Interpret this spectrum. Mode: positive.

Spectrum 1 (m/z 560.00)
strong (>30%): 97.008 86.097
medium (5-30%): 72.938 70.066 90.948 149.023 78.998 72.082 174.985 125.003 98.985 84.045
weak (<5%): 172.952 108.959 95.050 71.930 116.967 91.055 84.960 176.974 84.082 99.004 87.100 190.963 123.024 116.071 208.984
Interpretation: Reads as inorganic or metal-containing ion. A better scan would help confirm this. Confidence 0.78. Eluted at 192 s.

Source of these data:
Instrument: Q Exactive
Material: sewage sludge
Data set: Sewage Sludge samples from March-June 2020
